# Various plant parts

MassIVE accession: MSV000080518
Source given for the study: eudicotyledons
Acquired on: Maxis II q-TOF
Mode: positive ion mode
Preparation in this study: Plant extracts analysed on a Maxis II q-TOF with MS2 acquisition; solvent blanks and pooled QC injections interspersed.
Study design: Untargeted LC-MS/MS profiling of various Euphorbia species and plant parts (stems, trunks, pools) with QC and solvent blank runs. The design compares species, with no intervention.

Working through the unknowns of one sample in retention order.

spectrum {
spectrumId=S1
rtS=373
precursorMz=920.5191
> 91.053:58 <C7H7+>
> 95.088:55
> 97.066:59 <C6H9O+>
> 109.095:58
> 119.084:79 <C9H11+>
> 121.100:68
> 131.086:70 <C10H11+>
> 145.103:52
> 159.115:53
> 229.138:80
> 239.163:68 <C14H23O3+>
> 502.427:69 <C32H56NO3+>
> 503.423:64 <C36H55O+>
> 920.519:100 <precursor>
}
Tentative composition C45H78NO18+. This scan alone may not settle the call.

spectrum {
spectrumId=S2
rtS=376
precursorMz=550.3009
> 109.099:5 <C8H13+>
> 173.133:5 <C13H17+>
> 225.125:6 <C16H17O+>
> 253.119:5
> 267.172:18 <C19H23O+>
> 277.155:6 <C20H21O+>
> 285.182:6 <C19H25O2+>
> 295.168:38 <C20H23O2+>
> 313.177:100 <C20H25O3+>
> 314.184:12 <C12H28NO8+>
> 455.354:7
> 499.349:7
> 515.344:5
> 533.337:5
}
Tentative composition C29H44NO9+.
Possible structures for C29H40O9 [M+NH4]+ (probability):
- CC=C(C)C(=O)OC1C(C)=CC23OC2(CC(C)C3OC(C)=O)C(=O)C(C)C(OC(C)=O)C2C(C1O)C2(C)C, p=0.17
- CC=C(C)C(=O)OC1C(O)C(C)=CC23OC2(CC(C)C3OC(C)=O)C(=O)C(C)C(OC(C)=O)C2C1C2(C)C, p=0.04
- something else, p=0.79

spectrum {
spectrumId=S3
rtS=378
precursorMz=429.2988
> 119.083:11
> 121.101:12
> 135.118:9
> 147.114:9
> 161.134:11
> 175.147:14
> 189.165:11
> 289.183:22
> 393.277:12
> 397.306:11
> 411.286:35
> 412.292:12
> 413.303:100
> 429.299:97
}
Tentative composition C27H41O4+. This scan alone may not settle the call.

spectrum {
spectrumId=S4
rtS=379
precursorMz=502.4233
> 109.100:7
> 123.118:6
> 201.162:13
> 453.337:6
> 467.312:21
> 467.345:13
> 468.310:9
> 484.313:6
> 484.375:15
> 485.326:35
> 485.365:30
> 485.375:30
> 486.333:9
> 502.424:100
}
Tentative composition C32H56NO3+. This ion alone may not settle the call. Much of the strong signal is not assigned to this ion.

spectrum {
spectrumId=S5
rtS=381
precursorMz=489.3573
> 109.101:13 <C8H13+>
> 161.132:12
> 189.163:14 <C14H21+>
> 207.173:14 <C14H23O+>
> 437.341:35
> 439.357:24
> 453.336:33 <C30H45O3+ (2 H2O lost)>
> 453.365:25
> 454.338:17
> 455.350:72
> 471.347:67 <C30H47O4+ (H2O lost)>
> 472.351:43
> 473.360:44
> 489.357:100 <precursor>
}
Composition C30H49O5+; not identified further.

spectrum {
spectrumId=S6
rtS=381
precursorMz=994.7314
> 109.101:6 <C8H13+>
> 189.161:5
> 207.174:27 <C14H23O+>
> 437.336:12
> 453.333:11
> 455.351:50
> 456.355:12
> 471.348:6
> 473.354:9
> 475.375:10
> 489.353:6
> 506.380:100
> 506.446:6
> 507.382:19
}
Tentative composition C53H105NO13P+.

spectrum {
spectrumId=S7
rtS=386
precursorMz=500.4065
> 187.148:10 <C14H19+>
> 201.164:25 <C15H21+>
> 407.331:17 <C29H43O+ (C3H11NO2 lost)>
> 423.363:5 <C30H47O+ (C2H7NO2 lost)>
> 440.388:5 <C30H50NO+ (C2H4O2 lost)>
> 441.376:5 <C30H49O2+ (C2H5NO lost)>
> 447.312:5
> 465.302:12
> 466.368:7 <C31H48NO2+ (CH6O lost)>
> 483.310:20
> 483.343:15
> 484.305:5
> 484.378:73 <C31H50NO3+ (CH4 lost)>
> 500.409:100 <precursor>
}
Tentative composition C32H54NO3+. This scan alone may not settle the call.

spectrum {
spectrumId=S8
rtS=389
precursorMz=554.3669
> 81.071:35 <C6H9+>
> 107.085:70 <C8H11+>
> 109.103:59 <C8H13+>
> 119.082:36
> 121.101:36
> 131.085:48 <C10H11+>
> 133.100:100
> 135.117:38
> 145.101:65 <C11H13+>
> 147.116:78
> 157.103:53
> 159.117:78
> 185.136:50
> 554.367:56 <precursor>
}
Composition C30H52NO8+; not identified further. This scan alone may not settle the call.

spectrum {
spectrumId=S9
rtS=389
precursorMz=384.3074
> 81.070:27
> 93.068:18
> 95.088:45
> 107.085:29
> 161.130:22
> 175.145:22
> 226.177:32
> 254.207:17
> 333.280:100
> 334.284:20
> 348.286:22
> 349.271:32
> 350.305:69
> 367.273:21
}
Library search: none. No confident formula. Precursor loses H2O + NH3 to 349.271, 2 H2O to 348.286.

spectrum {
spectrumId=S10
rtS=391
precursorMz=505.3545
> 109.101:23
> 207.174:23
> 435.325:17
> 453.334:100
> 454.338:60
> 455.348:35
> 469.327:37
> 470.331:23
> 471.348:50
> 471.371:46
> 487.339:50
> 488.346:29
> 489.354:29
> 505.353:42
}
Tentative composition C30H49O6+.

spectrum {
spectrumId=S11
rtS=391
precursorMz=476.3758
> 189.162:8 <C14H21+>
> 207.174:8 <C14H23O+>
> 235.170:13 <C15H23O2+>
> 313.179:16
> 423.320:10 <C29H43O2+ (2 H2O + NH3 lost)>
> 439.362:10
> 440.356:16 <C29H46NO2+ (2 H2O lost)>
> 441.335:47 <C29H45O3+ (H2O + NH3 lost)>
> 442.336:10
> 457.366:64
> 458.368:63
> 459.347:100 <C29H47O4+ (NH3 lost)>
> 460.354:16
> 476.376:53 <precursor>
}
C29H50NO4+; most likely C29H46O4 as [M+NH4]+. No structure assigned.

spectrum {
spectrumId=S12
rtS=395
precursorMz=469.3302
> 109.101:11 <C8H13+>
> 121.103:6
> 147.115:5
> 161.136:6
> 163.110:5 <C11H15O+>
> 201.163:5 <C15H21+>
> 249.150:5 <C15H21O3+>
> 433.309:5 <C30H41O2+ (2 H2O lost)>
> 433.334:4
> 435.320:8
> 451.323:22 <C30H43O3+ (H2O lost)>
> 451.352:14
> 453.333:5
> 469.330:100 <precursor>
}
Tentative composition C30H45O4+.

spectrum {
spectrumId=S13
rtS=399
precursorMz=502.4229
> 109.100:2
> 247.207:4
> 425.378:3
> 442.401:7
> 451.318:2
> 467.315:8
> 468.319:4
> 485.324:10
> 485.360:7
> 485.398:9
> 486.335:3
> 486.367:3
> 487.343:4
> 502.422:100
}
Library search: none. No confident formula. Precursor loses NH3 to 485.398, C2H4O2 to 442.401.

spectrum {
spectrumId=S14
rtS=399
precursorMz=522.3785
> 107.085:17 <C8H11+>
> 109.101:43 <C8H13+>
> 121.100:19
> 123.117:14
> 127.111:26 <C8H15O+>
> 133.102:14
> 151.111:13 <C10H15O+>
> 161.132:21
> 307.226:16 <C19H31O3+>
> 435.326:14
> 453.334:52
> 471.345:100
> 487.371:31
> 505.349:33 <C30H49O6+ (NH3 lost)>
}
C30H52NO6+; most likely C30H48O6 as [M+NH4]+. No structure assigned.

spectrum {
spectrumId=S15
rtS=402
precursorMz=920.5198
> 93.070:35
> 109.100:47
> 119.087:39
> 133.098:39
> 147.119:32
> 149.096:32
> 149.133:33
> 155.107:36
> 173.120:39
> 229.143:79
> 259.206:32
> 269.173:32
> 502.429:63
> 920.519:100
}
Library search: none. No confident formula. Small ions: 93.070 C7H9+.

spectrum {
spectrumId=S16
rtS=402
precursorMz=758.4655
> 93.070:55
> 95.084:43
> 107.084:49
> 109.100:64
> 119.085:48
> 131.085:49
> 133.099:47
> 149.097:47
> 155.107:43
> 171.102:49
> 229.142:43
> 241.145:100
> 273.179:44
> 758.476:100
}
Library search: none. No confident formula.

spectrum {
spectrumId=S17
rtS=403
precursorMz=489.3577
> 107.085:21 <C8H11+>
> 109.101:15 <C8H13+>
> 151.112:25 <C10H15O+>
> 189.162:15 <C14H21+>
> 203.179:18 <C15H23+>
> 207.174:18 <C14H23O+>
> 409.346:44 <C29H45O+ (CH4O4 lost)>
> 437.340:64
> 453.335:32 <C30H45O3+ (2 H2O lost)>
> 455.351:100
> 471.344:62 <C30H47O4+ (H2O lost)>
> 472.350:20
> 473.362:51
> 489.356:97 <precursor>
}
Composition C30H49O5+; not identified further.

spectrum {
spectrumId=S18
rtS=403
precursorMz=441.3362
> 137.133:3 <C10H17+>
> 163.147:34
> 164.153:5
> 187.150:3 <C14H19+>
> 191.180:3 <C14H23+>
> 201.164:3 <C15H21+>
> 243.213:5 <C18H27+>
> 355.265:4 <C24H35O2+ (C5H10O lost)>
> 405.312:6 <C29H41O+ (2 H2O lost)>
> 422.347:4
> 423.324:16 <C29H43O2+ (H2O lost)>
> 423.354:8
> 425.309:3
> 441.335:100 <precursor>
}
Tentative composition C29H45O3+.

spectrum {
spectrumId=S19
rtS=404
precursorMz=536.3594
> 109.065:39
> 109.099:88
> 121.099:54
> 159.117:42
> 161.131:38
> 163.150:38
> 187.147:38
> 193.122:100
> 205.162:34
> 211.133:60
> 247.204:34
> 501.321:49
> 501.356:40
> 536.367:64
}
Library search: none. No confident formula. Precursor loses H2O + NH3 to 501.321.

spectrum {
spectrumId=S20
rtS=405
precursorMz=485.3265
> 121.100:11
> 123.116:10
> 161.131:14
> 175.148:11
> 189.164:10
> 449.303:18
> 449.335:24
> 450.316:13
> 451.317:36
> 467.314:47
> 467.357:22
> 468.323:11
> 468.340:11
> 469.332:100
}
Tentative composition C30H45O5+.

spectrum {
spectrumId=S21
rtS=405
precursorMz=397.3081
> 85.063:6 <C5H9O+>
> 107.085:9 <C8H11+>
> 109.100:9 <C8H13+>
> 133.099:8
> 149.098:5
> 157.101:7 <C12H13+>
> 159.114:6
> 173.128:6
> 175.150:6
> 199.148:7 <C15H19+>
> 201.164:15 <C15H21+>
> 203.178:5 <C15H23+>
> 379.300:43 <C27H39O+ (H2O lost)>
> 397.311:100 <precursor>
}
Tentative composition C27H41O2+.

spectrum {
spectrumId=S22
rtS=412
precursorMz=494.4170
> 175.147:11
> 189.164:13 <C14H21+>
> 191.180:28 <C14H23+>
> 201.163:13 <C15H21+>
> 247.203:11 <C17H27O+>
> 401.342:11 <C27H45O2+ (C3H11NO2 lost)>
> 423.355:11
> 440.352:18
> 441.370:59 <C30H49O2+ (2 H2O + NH3 lost)>
> 442.377:17
> 458.367:14
> 459.384:100 <C30H51O3+ (H2O + NH3 lost)>
> 460.387:16
> 494.417:25 <precursor>
}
Tentative composition C30H56NO4+.
Possible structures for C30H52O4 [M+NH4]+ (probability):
- Protopanaxatriol, CC(C)=CCCC(C)(O)C1CCC2(C)C1C(O)CC1C3(C)CCC(O)C(C)(C)C3C(O)CC12C, p=0.24
- CC(C)=CCCC(C)(O)C1(O)CCC2(C)C1C(O)CC1C3(C)CCC(O)C(C)(C)C3CCC12C, p=0.04
- something else, p=0.72

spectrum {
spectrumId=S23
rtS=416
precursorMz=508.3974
> 207.173:76 <C14H23O+>
> 251.201:37 <C16H27O2+>
> 268.178:25
> 295.168:43
> 296.171:100
> 297.174:29
> 314.182:30
> 439.354:67
> 455.349:45 <C30H47O3+ (2 H2O + NH3 lost)>
> 456.356:67
> 457.362:82
> 473.361:66 <C30H49O4+ (H2O + NH3 lost)>
> 491.373:32 <C30H51O5+ (NH3 lost)>
> 508.393:35 <precursor>
}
Tentative composition C30H54NO5+. This ion alone may not settle the call.

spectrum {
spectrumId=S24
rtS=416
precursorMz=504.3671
> 109.102:19 <C8H13+>
> 121.102:15
> 135.118:16
> 161.131:17
> 295.168:25
> 411.287:30 <C27H39O3+ (C3H11NO2 lost)>
> 433.310:15 <C30H41O2+ (H9NO3 lost)>
> 435.326:16
> 451.324:39 <C30H43O3+ (2 H2O + NH3 lost)>
> 453.334:55
> 469.331:100 <C30H45O4+ (H2O + NH3 lost)>
> 470.331:16 <C29H44NO4+ (CH6O lost)>
> 487.343:89 <C30H47O5+ (NH3 lost)>
> 504.366:45 <precursor>
}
C30H50NO5+; most likely C30H46O5 as [M+NH4]+. No structure assigned.

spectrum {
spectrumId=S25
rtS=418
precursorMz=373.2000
> 107.085:9 <C8H11+>
> 123.079:9 <C8H11O+>
> 161.095:7 <C11H13O+>
> 171.114:9
> 173.094:10 <C12H13O+>
> 199.111:10 <C14H15O+>
> 207.174:11 <C14H23O+>
> 217.124:26 <C14H17O2+>
> 225.126:9 <C16H17O+>
> 267.168:11
> 295.168:40 <C20H23O2+ (C2H6O3 lost)>
> 313.178:100 <C20H25O3+ (C2H4O2 lost)>
> 314.184:19
> 355.188:17 <C22H27O4+ (H2O lost)>
}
Tentative composition C22H29O5+.

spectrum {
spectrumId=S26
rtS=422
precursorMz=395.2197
> 83.048:100 <C5H7O+>
> 95.083:25
> 107.085:20 <C8H11+>
> 131.085:16 <C10H11+>
> 149.131:29
> 159.115:19
> 161.132:16
> 211.112:15 <C15H15O+>
> 229.085:71 <C14H13O3+>
> 295.167:57 <C20H23O2+>
> 313.179:37 <C20H25O3+ (C5H6O lost)>
> 377.206:24 <C25H29O3+ (H2O lost)>
> 377.286:16
> 395.219:57 <precursor>
}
Tentative composition C25H31O4+.

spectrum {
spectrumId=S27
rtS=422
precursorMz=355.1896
> 93.069:5 <C7H9+>
> 145.064:3 <C10H9O+>
> 159.120:5
> 173.134:4
> 207.119:3 <C16H15+>
> 211.107:4
> 219.152:3
> 253.119:5 <C17H17O2+>
> 267.173:5 <C19H23O+ (C3H4O3 lost)>
> 295.166:13 <C20H23O2+ (C2H4O2 lost)>
> 296.171:3
> 313.178:6 <C20H25O3+ (C2H2O lost)>
> 314.182:4
> 355.189:100 <precursor>
}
Tentative composition C22H27O4+.

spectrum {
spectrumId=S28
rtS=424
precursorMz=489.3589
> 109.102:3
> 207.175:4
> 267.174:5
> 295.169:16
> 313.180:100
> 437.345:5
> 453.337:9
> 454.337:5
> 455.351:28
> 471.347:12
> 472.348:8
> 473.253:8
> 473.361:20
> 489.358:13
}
Tentative composition C30H49O5+. Much of the strong signal is not assigned to this ion.

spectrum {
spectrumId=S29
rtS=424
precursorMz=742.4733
> 79.056:48 <C6H7+>
> 107.087:40 <C8H11+>
> 109.101:52 <C8H13+>
> 121.106:69
> 131.084:57 <C10H11+>
> 132.097:45
> 135.082:34
> 147.085:36
> 173.117:33 <C9H17O3+>
> 239.177:31 <C18H23+>
> 241.140:39 <C13H21O4+>
> 242.285:100 <C16H36N+>
> 257.187:31 <C18H25O+>
> 273.184:63 <C18H25O2+>
}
Tentative composition C39H68NO12+.
